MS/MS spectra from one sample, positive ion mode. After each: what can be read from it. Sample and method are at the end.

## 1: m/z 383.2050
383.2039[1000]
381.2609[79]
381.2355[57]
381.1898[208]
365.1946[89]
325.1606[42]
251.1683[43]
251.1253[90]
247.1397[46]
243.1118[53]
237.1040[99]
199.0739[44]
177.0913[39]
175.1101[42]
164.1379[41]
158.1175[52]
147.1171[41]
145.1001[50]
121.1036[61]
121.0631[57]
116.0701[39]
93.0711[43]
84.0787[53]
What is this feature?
Tentative composition C24H31O2S+. A better scan would help confirm this. tR 230 s.

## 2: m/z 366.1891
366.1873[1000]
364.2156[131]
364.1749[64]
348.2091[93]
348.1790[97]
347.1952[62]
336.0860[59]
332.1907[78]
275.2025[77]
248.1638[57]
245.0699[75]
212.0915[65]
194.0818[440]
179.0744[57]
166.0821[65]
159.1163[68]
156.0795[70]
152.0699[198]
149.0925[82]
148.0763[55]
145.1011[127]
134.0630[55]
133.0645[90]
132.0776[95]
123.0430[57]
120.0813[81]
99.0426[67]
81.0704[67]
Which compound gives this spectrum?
Ion C17H29NNaO6+, likely [M+Na]+ of C17H29NO6; structure open. Another ion of the same compound would help confirm this. Confidence 0.84. tR 232 s.
Assigned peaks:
- 366.1873 C17H29NNaO6+ (precursor)
- 348.1790 C17H27NNaO5+
- 248.1638 C15H22NO2+
- 212.0915 C10H14NO4+
- 194.0818 C10H12NO3+
- 159.1163 C12H15+
- 152.0699 C8H10NO2+
- 148.0763 C9H10NO+
- 145.1011 C11H13+
- 133.0645 C9H9O+
- 132.0776 C7H11NNa+
- 123.0430 C7H7O2+
- 120.0813 C8H10N+
- 81.0704 C6H9+

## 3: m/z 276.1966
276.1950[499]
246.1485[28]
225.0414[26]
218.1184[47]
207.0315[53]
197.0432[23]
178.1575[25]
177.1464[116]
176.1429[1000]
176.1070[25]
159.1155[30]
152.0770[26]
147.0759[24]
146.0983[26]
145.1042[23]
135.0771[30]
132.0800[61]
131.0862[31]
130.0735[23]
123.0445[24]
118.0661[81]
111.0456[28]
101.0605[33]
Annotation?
Small ions: 132.0800 C9H10N+. Formula candidates: C17H26NO2+ (score 0.43, explains 37%). tR 233 s.

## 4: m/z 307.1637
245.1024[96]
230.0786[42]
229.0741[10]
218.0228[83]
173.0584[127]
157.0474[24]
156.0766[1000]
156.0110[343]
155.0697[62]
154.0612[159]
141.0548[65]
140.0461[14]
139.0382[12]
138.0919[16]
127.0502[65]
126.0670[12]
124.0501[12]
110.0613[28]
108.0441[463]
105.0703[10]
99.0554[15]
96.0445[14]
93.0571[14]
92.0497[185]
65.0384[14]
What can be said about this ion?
Small ions: 156.0766 C6H10N3O2+, 141.0548 C7H9O3+, 127.0502 C5H7N2O2+, 108.0441 C6H6NO+, 92.0497 C6H6N+. tR 233 s.

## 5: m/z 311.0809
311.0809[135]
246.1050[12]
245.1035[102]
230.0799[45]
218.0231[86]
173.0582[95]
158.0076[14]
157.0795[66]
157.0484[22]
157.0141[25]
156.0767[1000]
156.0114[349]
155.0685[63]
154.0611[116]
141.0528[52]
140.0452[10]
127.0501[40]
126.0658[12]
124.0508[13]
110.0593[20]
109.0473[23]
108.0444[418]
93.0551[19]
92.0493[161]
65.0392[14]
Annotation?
Likely Sulfadimethoxine, COc1cc(NS(=O)(=O)c2ccc(N)cc2)nc(OC)n1 (C12H14N4O4S, [M+H]+). Likely class: Benzene and substituted derivatives. Confidence 0.79. tR 234 s.
Ranked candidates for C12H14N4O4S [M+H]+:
- 0.79 Sulfadimethoxine, COc1cc(NS(=O)(=O)c2ccc(N)cc2)nc(OC)n1
- 0.09 sulphamoprine, COc1cc(OC)nc(NS(=O)(=O)c2ccc(N)cc2)n1
- 0.05 Sulfadoxine, COc1ncnc(NS(=O)(=O)c2ccc(N)cc2)c1OC
- 0.07 something else
Assigned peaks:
- 311.0809 C12H15N4O4S+ (precursor)
- 245.1035 C12H13N4O2+
- 218.0231 C6H8N3O4S+ (*S(=O)(=O)Nc1cc(OC)nc(OC)n1)
- 156.0767 C6H10N3O2+ (*Nc1cc(OC)nc(OC)n1)
- 156.0114 C6H6NO2S+ (*S(=O)(=O)c1ccc(N)cc1)
- 154.0611 C6H8N3O2+ (*Nc1cc(OC)nc(OC)n1)
- 108.0444 C6H6NO+
- 92.0493 C6H6N+ (*c1ccc(N)cc1)

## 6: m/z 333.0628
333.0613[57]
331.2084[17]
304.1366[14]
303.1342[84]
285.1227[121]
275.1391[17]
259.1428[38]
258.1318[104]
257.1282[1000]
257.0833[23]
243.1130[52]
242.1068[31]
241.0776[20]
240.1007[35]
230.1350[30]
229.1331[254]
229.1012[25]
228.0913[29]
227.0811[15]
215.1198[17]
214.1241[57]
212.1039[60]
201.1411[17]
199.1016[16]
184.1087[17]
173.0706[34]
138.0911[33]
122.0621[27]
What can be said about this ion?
Ion formula C12H14N4NaO4S+; adduct and structure open. Another ion of the same compound would help confirm this. Much of the strong signal is not assigned to this ion. tR 234 s.

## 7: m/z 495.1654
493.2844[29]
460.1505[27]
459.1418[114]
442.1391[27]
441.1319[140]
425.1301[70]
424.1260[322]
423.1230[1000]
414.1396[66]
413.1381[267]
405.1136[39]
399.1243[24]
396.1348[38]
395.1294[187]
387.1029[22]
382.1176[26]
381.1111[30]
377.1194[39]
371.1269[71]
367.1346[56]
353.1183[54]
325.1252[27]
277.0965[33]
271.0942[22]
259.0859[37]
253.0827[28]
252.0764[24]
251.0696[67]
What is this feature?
Tentative composition C27H27O9+. Confidence 0.52. tR 235 s.
Assigned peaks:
- 459.1418 C27H23O7+
- 441.1319 C27H21O6+
- 423.1230 C27H19O5+
- 413.1381 C26H21O5+
- 371.1269 C24H19O4+
- 353.1183 C24H17O3+
- 251.0696 C16H11O3+

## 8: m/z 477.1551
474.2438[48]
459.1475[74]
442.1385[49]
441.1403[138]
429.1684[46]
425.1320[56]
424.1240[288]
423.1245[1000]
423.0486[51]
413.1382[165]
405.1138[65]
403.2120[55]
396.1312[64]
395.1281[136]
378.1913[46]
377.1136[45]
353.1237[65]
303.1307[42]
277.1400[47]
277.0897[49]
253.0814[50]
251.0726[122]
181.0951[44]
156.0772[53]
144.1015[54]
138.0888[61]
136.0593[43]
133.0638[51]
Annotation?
Tentative composition C27H25O8+. A better scan would help confirm this. tR 235 s.

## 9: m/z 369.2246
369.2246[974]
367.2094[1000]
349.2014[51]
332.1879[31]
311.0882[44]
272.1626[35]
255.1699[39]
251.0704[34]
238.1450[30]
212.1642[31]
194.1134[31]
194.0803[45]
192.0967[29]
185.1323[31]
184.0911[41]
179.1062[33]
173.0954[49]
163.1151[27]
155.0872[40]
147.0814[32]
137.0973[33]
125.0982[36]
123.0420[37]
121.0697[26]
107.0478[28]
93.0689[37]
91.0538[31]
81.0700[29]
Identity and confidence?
Tentative composition C18H34NaO6+. A better scan would help confirm this. tR 237 s.

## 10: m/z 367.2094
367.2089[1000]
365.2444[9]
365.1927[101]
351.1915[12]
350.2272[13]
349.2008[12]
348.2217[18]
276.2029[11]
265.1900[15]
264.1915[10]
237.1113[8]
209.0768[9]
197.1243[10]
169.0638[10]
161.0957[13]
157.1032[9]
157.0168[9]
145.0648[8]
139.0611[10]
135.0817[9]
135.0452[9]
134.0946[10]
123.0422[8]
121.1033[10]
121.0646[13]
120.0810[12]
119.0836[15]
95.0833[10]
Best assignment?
Small ions: 139.0611 C5H7N4O+, 121.0646 C8H9O+, 120.0810 C8H10N+. Formula candidates: C16H27N6O4+ (score 0.40, explains 54%). tR 244 s.

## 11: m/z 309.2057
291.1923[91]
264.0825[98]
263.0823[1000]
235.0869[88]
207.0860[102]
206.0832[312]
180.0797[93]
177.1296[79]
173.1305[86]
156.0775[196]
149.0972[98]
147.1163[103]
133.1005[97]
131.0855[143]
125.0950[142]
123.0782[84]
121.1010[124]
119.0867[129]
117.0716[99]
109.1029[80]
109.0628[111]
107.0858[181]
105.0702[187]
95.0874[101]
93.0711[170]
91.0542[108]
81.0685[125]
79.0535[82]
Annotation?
Tentative composition C18H29O4+. Much of the strong signal is not assigned to this ion. tR 247 s.

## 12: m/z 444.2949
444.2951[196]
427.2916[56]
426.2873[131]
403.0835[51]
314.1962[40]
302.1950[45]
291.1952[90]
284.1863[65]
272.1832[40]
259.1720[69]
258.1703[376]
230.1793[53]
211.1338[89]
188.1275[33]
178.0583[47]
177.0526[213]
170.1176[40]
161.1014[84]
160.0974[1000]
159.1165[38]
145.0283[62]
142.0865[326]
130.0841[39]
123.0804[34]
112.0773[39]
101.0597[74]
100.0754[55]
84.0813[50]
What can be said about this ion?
Tentative composition C23H42NO7+. A better scan would help confirm this. Confidence 0.90. tR 248 s.
Assigned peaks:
- 444.2951 C23H42NO7+ (precursor)
- 302.1950 C15H28NO5+
- 284.1863 C15H26NO4+
- 258.1703 C13H24NO4+
- 170.1176 C9H16NO2+
- 160.0974 C7H14NO3+
- 145.0283 C9H5O2+
- 142.0865 C7H12NO2+
- 101.0597 C5H9O2+
- 100.0754 C5H10NO+
- 84.0813 C5H10N+

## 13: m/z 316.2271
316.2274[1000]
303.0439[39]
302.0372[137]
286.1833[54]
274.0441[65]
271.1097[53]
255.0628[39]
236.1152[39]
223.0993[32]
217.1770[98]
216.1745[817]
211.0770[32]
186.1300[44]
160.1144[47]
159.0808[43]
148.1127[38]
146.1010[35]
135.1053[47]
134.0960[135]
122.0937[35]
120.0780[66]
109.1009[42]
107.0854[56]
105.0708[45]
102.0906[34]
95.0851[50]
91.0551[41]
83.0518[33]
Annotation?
Ion C20H30NO2+, likely [M+H]+ of C20H29NO2; structure open. A better scan would help confirm this. Confidence 0.82. tR 250 s.
Assigned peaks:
- 316.2274 C20H30NO2+ (precursor)
- 216.1745 C15H22N+
- 159.0808 C11H11O+
- 148.1127 C10H14N+
- 134.0960 C9H12N+
- 109.1009 C8H13+
- 107.0854 C8H11+
- 105.0708 C8H9+
- 102.0906 C5H12NO+
- 95.0851 C7H11+
- 91.0551 C7H7+

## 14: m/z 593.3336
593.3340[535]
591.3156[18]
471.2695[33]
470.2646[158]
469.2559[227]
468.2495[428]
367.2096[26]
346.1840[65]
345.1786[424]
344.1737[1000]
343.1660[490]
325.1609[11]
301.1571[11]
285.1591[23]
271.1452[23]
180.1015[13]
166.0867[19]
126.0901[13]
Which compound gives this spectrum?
Ion C33H45N4O6+, likely [M+H]+ of C33H44N4O6; structure open. Likely class: Tetrapyrroles and derivatives. Confidence 0.87. tR 250 s.
Ranked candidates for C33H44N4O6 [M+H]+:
- 0.12 CCC1=C(C)C(=O)NC1CC1=NC(=Cc2[nH]c(CC3NC(=O)C(CC)C3C)c(C)c2CCC(=O)O)C(CCC(=O)O)=C1C (in silico)
- 0.04 CCC=C(C)C(Cc1[nH]c(C=C2N=C(CC3NC(=O)C(C)=C3CC)C(C)=C2CCC(=O)O)c(CCC(=O)O)c1C)NC=O
- 0.84 something else
Assigned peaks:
- 593.3340 C33H45N4O6+ (precursor)
- 470.2646 C26H36N3O5+
- 468.2495 C26H34N3O5+
- 344.1737 C19H24N2O4+•
- 343.1660 C19H23N2O4+

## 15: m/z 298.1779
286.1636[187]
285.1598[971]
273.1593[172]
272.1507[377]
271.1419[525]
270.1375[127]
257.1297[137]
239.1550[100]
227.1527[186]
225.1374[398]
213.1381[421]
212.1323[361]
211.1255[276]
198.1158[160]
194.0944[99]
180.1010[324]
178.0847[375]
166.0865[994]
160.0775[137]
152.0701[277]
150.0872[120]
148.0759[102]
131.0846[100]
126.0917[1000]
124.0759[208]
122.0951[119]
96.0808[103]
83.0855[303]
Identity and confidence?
Small ions: 166.0865 C9H12NO2+, 126.0917 C7H12NO+, 124.0759 C7H10NO+, 96.0808 C6H10N+, 83.0855 C6H11+. tR 253 s.

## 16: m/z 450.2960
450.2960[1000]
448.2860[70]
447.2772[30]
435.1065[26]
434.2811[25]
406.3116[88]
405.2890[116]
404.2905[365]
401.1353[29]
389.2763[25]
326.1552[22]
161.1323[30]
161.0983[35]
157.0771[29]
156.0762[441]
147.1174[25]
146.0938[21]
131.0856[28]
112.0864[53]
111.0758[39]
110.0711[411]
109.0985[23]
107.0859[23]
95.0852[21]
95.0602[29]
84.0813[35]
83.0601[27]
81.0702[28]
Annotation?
Ion C24H40N3O5+, likely [M+H]+ of C24H39N3O5; structure open. Likely class: Carboxylic acids and derivatives. Confidence 0.76. tR 253 s.
Assigned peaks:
- 450.2960 C24H40N3O5+ (precursor)
- 404.2905 C23H38N3O3+
- 161.1323 C12H17+
- 156.0762 C6H10N3O2+
- 147.1174 C11H15+
- 131.0856 C10H11+
- 112.0864 C5H10N3+
- 110.0711 C5H8N3+
- 107.0859 C8H11+
- 95.0852 C7H11+
- 95.0602 C5H7N2+
- 84.0813 C5H10N+
- 83.0601 C4H7N2+
- 81.0702 C6H9+

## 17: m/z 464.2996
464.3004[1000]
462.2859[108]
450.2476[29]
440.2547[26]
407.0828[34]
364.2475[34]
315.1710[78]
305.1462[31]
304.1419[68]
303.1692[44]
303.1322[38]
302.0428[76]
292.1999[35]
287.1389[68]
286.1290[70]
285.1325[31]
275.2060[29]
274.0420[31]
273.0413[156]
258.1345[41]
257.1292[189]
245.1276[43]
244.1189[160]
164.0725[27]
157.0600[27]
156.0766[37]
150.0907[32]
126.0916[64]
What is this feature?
Tentative composition C26H42NO6+. A better scan would help confirm this. tR 256 s.

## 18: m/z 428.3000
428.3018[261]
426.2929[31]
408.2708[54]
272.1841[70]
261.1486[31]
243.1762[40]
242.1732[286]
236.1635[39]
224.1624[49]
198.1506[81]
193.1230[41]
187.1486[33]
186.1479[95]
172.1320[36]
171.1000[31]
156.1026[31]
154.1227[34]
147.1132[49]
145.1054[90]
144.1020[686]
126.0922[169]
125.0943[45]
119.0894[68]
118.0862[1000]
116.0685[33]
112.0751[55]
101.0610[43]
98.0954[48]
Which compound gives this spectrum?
Ion formula C23H42NO6+; adduct and structure open. A better scan would help confirm this. Confidence 0.93. tR 257 s.
Assigned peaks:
- 428.3018 C23H42NO6+ (precursor)
- 272.1841 C14H26NO4+
- 193.1230 C12H17O2+
- 186.1479 C10H20NO2+
- 144.1020 C7H14NO2+
- 118.0862 C5H12NO2+
- 112.0751 C6H10NO+
- 98.0954 C6H12N+

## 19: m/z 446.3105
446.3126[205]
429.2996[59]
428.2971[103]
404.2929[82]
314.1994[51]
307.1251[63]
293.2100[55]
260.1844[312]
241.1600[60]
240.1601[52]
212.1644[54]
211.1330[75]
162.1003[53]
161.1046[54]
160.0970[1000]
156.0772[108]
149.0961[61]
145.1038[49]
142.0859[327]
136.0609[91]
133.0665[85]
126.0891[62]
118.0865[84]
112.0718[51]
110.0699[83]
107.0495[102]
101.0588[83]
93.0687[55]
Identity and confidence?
Small ions: 160.0970 C7H14NO3+, 149.0961 C10H13O+, 142.0859 C7H12NO2+, 118.0865 C5H12NO2+, 107.0495 C7H7O+. tR 259 s.

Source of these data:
Organism or sample type: Ceratotherium simum simum
Mass spectrometer: maXis
Preparation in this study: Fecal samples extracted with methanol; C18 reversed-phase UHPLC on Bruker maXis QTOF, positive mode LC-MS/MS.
Material: feces
Method: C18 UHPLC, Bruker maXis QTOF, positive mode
Extract: methanol
Project: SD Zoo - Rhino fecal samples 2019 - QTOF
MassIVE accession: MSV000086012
